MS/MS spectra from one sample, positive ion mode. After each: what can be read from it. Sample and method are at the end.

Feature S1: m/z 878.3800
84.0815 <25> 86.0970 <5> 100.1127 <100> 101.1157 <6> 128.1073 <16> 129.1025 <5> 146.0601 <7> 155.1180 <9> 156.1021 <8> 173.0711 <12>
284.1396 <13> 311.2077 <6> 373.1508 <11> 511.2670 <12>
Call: Low-mass fragments fit 128.1073 C7H14NO+, 100.1127 C6H14N+, 86.0970 C5H12N+, 84.0815 C5H10N+. Elutes at 13.4 min.

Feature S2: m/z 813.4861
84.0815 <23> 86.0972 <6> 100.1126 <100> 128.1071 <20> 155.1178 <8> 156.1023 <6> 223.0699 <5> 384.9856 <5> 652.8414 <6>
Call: Low-mass fragments fit 156.1023 C8H14NO2+, 100.1126 C6H14N+, 86.0972 C5H12N+, 84.0815 C5H10N+. Elutes at 13.3 min.

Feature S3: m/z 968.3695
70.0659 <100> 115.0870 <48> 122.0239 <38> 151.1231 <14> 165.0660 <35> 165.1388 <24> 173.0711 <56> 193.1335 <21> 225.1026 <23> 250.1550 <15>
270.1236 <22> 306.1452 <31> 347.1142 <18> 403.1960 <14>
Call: Low-mass fragments fit 165.1388 C10H17N2+, 151.1231 C9H15N2+, 115.0870 C5H11N2O+, 70.0659 C4H8N+. Elutes at 13.4 min.

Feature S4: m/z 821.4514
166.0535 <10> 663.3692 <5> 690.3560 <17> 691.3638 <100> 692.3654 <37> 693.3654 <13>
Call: Tentative composition C40H62N8NaO9+. This ion alone may not settle the call. Confidence 0.75. Elutes at 13.2 min.

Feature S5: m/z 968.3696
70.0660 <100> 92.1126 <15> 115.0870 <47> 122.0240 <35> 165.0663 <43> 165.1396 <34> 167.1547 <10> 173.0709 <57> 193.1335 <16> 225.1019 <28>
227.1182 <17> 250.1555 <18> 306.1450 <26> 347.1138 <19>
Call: Low-mass fragments fit 167.1547 C10H19N2+, 165.1396 C10H17N2+, 115.0870 C5H11N2O+, 70.0660 C4H8N+. Elutes at 13.3 min.

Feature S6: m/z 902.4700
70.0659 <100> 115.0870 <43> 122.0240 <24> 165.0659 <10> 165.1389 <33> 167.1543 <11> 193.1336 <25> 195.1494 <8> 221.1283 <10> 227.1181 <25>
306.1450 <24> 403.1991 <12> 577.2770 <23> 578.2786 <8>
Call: Low-mass fragments fit 167.1543 C10H19N2+, 165.1389 C10H17N2+, 115.0870 C5H11N2O+, 70.0659 C4H8N+. Elutes at 13.3 min.

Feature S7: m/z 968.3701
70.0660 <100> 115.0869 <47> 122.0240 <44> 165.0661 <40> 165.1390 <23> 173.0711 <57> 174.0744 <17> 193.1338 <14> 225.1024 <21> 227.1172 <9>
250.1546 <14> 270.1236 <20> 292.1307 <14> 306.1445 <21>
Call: Low-mass fragments fit 165.1390 C10H17N2+, 115.0869 C5H11N2O+, 70.0660 C4H8N+. Elutes at 13.4 min.

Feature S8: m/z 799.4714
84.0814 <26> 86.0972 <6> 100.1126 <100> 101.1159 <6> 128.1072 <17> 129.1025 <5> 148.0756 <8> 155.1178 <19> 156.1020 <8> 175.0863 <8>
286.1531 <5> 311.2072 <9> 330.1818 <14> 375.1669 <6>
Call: Tentative composition C40H63N8O9+. Likely class: Carboxylic acids and derivatives. Confidence 0.80. Elutes at 13.3 min.
Peak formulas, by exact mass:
- m/z 84.0814 C5H10N+
- m/z 86.0972 C5H12N+
- m/z 100.1126 C6H14N+
- m/z 128.1072 C7H14NO+
- m/z 129.1025 C6H13N2O+
- m/z 148.0756 C9H10NO+
- m/z 155.1178 C8H15N2O+
- m/z 156.1020 C8H14NO2+
- m/z 286.1531 C11H20N5O4+
- m/z 311.2072 C14H31O7+
- m/z 330.1818 C18H24N3O3+

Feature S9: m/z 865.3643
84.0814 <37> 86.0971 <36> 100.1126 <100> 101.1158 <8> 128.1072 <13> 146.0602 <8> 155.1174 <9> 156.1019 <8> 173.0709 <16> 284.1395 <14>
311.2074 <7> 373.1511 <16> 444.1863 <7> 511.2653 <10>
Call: Low-mass fragments fit 100.1126 C6H14N+, 86.0971 C5H12N+, 84.0814 C5H10N+. Elutes at 13.2 min.

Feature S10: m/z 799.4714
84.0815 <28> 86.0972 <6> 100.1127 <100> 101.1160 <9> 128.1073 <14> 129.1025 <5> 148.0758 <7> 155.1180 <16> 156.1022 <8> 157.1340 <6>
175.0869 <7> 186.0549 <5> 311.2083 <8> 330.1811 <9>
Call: Tentative composition C40H63N8O9+. Likely class: Carboxylic acids and derivatives. Confidence 0.80. Elutes at 13.1 min.
Peak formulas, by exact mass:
- m/z 84.0815 C5H10N+
- m/z 86.0972 C5H12N+
- m/z 100.1127 C6H14N+
- m/z 128.1073 C7H14NO+
- m/z 129.1025 C6H13N2O+
- m/z 148.0758 C9H10NO+
- m/z 155.1180 C8H15N2O+
- m/z 156.1022 C8H14NO2+
- m/z 157.1340 C8H17N2O+
- m/z 175.0869 C10H11N2O+
- m/z 186.0549 C11H8NO2+

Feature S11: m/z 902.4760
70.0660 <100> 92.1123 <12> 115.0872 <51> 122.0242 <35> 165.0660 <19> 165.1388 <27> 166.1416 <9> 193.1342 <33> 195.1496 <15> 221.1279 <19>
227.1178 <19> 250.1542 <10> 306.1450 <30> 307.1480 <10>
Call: Low-mass fragments fit 165.1388 C10H17N2+, 115.0872 C5H11N2O+, 70.0660 C4H8N+. Elutes at 13.4 min.

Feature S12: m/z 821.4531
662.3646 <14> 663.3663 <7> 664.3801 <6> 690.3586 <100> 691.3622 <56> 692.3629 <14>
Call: Tentative composition C40H62N8NaO9+. This ion alone may not settle the call. Confidence 0.78. Elutes at 13.1 min.
Peak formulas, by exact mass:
- m/z 662.3646 C33H49N7NaO6+ loss of C7H13NO3
- m/z 664.3801 C33H51N7NaO6+ loss of C7H11NO3
- m/z 690.3586 C34H49N7NaO7+ loss of C6H13NO2

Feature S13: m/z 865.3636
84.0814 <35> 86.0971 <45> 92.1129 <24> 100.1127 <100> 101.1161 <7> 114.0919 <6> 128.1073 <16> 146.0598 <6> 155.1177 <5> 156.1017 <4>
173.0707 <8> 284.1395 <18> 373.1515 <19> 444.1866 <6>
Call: Low-mass fragments fit 128.1073 C7H14NO+, 114.0919 C6H12NO+, 100.1127 C6H14N+, 86.0971 C5H12N+, 84.0814 C5H10N+. Elutes at 13.2 min.

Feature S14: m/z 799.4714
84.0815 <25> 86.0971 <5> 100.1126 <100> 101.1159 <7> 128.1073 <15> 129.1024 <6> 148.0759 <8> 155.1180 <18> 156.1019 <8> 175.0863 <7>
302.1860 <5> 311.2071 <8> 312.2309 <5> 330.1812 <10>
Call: Tentative composition C40H63N8O9+. Likely class: Carboxylic acids and derivatives. Confidence 0.80. Elutes at 13.3 min.
Peak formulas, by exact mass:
- m/z 84.0815 C5H10N+
- m/z 86.0971 C5H12N+
- m/z 100.1126 C6H14N+
- m/z 128.1073 C7H14NO+
- m/z 129.1024 C6H13N2O+
- m/z 148.0759 C9H10NO+
- m/z 155.1180 C8H15N2O+
- m/z 156.1019 C8H14NO2+
- m/z 311.2071 C14H31O7+

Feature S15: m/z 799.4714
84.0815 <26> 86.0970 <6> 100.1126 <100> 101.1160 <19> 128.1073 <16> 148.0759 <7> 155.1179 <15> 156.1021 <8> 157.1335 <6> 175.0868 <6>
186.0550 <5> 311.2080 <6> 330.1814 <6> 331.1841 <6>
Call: Tentative composition C40H63N8O9+. Likely class: Carboxylic acids and derivatives. Confidence 0.80. Elutes at 13.1 min.
Peak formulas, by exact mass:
- m/z 84.0815 C5H10N+
- m/z 86.0970 C5H12N+
- m/z 100.1126 C6H14N+
- m/z 128.1073 C7H14NO+
- m/z 148.0759 C9H10NO+
- m/z 155.1179 C8H15N2O+
- m/z 156.1021 C8H14NO2+
- m/z 157.1335 C8H17N2O+
- m/z 175.0868 C10H11N2O+
- m/z 186.0550 C11H8NO2+

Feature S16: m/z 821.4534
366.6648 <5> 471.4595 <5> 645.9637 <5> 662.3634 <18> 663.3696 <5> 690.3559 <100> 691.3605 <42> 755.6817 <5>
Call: Tentative composition C40H62N8NaO9+. This ion alone may not settle the call. Confidence 0.78. Elutes at 13.1 min.
Peak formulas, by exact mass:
- m/z 471.4595 C33H59O+

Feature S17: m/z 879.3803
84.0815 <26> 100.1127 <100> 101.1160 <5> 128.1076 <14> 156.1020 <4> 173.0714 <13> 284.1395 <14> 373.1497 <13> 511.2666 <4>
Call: Low-mass fragments fit 128.1076 C7H14NO+, 100.1127 C6H14N+, 84.0815 C5H10N+. Elutes at 13.4 min.

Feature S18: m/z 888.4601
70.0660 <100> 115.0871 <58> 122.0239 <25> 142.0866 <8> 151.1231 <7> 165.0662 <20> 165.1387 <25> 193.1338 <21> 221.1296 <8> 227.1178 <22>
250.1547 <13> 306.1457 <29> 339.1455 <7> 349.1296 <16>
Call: Low-mass fragments fit 165.1387 C10H17N2+, 151.1231 C9H15N2+, 142.0866 C7H12NO2+, 115.0871 C5H11N2O+, 70.0660 C4H8N+. Elutes at 13.2 min.

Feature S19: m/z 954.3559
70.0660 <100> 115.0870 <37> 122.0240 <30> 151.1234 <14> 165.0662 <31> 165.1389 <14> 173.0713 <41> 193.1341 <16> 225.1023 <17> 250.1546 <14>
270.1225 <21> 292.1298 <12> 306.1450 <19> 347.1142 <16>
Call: Low-mass fragments fit 165.1389 C10H17N2+, 151.1234 C9H15N2+, 115.0870 C5H11N2O+, 70.0660 C4H8N+. Elutes at 13.1 min.

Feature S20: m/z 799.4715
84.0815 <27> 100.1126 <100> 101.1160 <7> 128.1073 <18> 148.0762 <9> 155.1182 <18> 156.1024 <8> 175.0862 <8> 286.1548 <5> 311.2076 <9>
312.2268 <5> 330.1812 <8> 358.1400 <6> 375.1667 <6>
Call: Tentative composition C40H63N8O9+. Likely class: Carboxylic acids and derivatives. Confidence 0.80. Elutes at 13.1 min.
Peak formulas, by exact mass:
- m/z 84.0815 C5H10N+
- m/z 100.1126 C6H14N+
- m/z 128.1073 C7H14NO+
- m/z 148.0762 C9H10NO+
- m/z 155.1182 C8H15N2O+
- m/z 156.1024 C8H14NO2+
- m/z 312.2268 C11H30N5O5+

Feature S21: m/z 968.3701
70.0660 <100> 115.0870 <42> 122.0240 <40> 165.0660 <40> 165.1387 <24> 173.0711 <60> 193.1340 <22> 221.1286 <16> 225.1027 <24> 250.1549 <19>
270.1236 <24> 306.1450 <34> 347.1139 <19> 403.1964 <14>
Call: Low-mass fragments fit 165.1387 C10H17N2+, 115.0870 C5H11N2O+, 70.0660 C4H8N+. Elutes at 13.3 min.

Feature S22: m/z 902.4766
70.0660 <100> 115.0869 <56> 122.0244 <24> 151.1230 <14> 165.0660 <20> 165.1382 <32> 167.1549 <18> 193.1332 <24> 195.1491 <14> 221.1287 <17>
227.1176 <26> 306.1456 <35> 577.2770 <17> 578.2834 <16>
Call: Low-mass fragments fit 167.1549 C10H19N2+, 151.1230 C9H15N2+, 115.0869 C5H11N2O+, 70.0660 C4H8N+. Elutes at 13.4 min.

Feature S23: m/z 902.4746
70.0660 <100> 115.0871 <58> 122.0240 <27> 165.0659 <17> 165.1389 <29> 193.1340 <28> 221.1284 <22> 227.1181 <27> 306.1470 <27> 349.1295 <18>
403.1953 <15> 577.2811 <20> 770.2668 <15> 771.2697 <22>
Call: Low-mass fragments fit 165.1389 C10H17N2+, 115.0871 C5H11N2O+, 70.0660 C4H8N+. Elutes at 13.4 min.

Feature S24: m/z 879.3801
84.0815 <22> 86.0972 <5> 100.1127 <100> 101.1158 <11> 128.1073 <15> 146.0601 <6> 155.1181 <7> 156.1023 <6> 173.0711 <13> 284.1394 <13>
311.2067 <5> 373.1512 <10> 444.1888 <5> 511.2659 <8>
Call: Low-mass fragments fit 156.1023 C8H14NO2+, 128.1073 C7H14NO+, 100.1127 C6H14N+, 86.0972 C5H12N+, 84.0815 C5H10N+. Elutes at 13.4 min.

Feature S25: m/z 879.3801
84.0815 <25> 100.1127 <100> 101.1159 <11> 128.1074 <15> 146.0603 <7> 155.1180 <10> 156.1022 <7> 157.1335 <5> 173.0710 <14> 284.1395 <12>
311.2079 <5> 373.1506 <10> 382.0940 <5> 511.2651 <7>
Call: Low-mass fragments fit 128.1074 C7H14NO+, 100.1127 C6H14N+, 84.0815 C5H10N+. Elutes at 13.4 min.

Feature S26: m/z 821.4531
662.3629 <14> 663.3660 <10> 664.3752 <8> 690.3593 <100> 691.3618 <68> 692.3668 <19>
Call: Tentative composition C40H62N8NaO9+. This ion alone may not settle the call. Confidence 0.78. Elutes at 13.1 min.
Peak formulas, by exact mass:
- m/z 662.3629 C30H51N6NaO9+•
- m/z 690.3593 C34H49N7NaO7+ loss of C6H13NO2

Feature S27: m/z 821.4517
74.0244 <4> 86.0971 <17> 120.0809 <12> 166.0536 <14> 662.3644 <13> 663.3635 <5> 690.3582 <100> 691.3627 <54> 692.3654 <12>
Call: Tentative composition C40H62N8NaO9+. This ion alone may not settle the call. Elutes at 13.3 min.

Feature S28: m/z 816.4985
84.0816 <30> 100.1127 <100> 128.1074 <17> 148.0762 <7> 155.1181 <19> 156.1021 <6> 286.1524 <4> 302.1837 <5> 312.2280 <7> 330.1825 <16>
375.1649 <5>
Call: Tentative composition C40H66N9O9+. This ion alone may not settle the call. Confidence 0.71. Elutes at 13.1 min.
Peak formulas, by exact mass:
- m/z 84.0816 C5H10N+
- m/z 100.1127 C6H14N+
- m/z 128.1074 C7H14NO+
- m/z 148.0762 C9H10NO+
- m/z 155.1181 C8H15N2O+
- m/z 156.1021 C8H14NO2+
- m/z 330.1825 C18H24N3O3+

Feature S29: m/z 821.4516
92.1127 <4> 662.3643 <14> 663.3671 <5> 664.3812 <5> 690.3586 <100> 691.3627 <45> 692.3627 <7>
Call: Tentative composition C40H62N8NaO9+. This ion alone may not settle the call. Confidence 0.78. Elutes at 13.3 min.
Peak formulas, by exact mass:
- m/z 662.3643 C33H49N7NaO6+ loss of C7H13NO3
- m/z 664.3812 C33H51N7NaO6+ loss of C7H11NO3
- m/z 690.3586 C34H49N7NaO7+ loss of C6H13NO2

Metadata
Species: Theonella swinhoei
MS platform: Q Exactive
Preparation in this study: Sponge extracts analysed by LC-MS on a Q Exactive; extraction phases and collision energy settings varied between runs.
Study: Theonella swinhoei (white chemotype)
